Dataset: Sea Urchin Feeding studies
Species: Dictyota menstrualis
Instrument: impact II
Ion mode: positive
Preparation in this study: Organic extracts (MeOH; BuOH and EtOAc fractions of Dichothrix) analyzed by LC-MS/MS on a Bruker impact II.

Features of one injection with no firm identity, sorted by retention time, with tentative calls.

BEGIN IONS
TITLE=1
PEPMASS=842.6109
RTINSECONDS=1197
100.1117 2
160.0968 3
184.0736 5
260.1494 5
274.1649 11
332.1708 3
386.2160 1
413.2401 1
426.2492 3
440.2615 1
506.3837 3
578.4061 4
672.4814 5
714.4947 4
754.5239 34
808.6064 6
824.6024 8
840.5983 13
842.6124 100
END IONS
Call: Mass differences fit H2O to 824.6024. Fragments with one fitting formula: 160.0968 C7H14NO3+, 100.1117 C6H14N+. Formula: undetermined. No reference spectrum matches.

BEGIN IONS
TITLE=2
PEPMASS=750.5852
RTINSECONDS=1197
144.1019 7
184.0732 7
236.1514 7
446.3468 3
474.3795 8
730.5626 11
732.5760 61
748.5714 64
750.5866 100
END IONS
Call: Mass differences fit H2O to 732.5760. Fragments with one fitting formula: 144.1019 C7H14NO2+. Formula: undetermined. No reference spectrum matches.

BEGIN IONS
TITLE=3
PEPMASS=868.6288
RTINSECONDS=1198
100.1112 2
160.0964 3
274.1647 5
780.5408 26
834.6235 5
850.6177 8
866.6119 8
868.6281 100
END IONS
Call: Mass differences fit H2O to 850.6177. Fragments with one fitting formula: 160.0964 C7H14NO3+, 100.1112 C6H14N+. Formula: undetermined. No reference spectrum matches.

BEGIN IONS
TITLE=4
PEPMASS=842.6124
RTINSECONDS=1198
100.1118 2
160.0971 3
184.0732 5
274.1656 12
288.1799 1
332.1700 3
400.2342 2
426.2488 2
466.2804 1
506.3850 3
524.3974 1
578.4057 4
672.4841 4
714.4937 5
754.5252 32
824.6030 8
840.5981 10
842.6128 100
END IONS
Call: Mass differences fit H2O to 824.6030. Fragments with one fitting formula: 160.0971 C7H14NO3+, 100.1118 C6H14N+. Formula: undetermined. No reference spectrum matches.

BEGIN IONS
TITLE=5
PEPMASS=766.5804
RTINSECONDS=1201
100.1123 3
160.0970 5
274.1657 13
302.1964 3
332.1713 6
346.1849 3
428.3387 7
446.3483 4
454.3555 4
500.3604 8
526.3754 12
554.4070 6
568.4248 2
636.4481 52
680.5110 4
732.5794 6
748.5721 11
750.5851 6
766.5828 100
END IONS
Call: Fragments with one fitting formula: 160.0970 C7H14NO3+, 100.1123 C6H14N+. Formula: undetermined. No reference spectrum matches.

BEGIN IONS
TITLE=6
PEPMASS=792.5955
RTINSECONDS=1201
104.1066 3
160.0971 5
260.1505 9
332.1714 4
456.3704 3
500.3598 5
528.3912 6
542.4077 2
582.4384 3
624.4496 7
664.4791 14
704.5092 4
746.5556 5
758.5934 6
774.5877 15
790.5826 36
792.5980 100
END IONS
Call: Mass differences fit C2H6O to 746.5556. Fragments with one fitting formula: 160.0971 C7H14NO3+, 104.1066 C5H14NO+. Formula: undetermined. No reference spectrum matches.

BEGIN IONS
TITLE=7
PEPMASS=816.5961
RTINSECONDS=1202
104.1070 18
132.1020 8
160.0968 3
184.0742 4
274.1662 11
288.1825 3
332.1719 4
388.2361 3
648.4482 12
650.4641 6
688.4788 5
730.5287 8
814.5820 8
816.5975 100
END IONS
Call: Fragments with one fitting formula: 160.0968 C7H14NO3+, 132.1020 C6H14NO2+, 104.1070 C5H14NO+. Commonly read as 104.1070 (choline), though other structures fit. Formula: undetermined. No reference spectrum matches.

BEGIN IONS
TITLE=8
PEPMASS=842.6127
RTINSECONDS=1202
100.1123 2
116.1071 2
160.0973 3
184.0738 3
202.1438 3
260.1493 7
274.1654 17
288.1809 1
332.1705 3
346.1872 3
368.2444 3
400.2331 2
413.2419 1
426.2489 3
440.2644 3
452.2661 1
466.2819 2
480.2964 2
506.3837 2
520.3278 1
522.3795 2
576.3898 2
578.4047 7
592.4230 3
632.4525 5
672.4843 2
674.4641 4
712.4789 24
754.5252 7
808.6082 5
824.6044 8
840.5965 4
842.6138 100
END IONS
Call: Fragments with one fitting formula: 160.0973 C7H14NO3+, 116.1071 C6H14NO+, 100.1123 C6H14N+. Formula: undetermined. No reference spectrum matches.
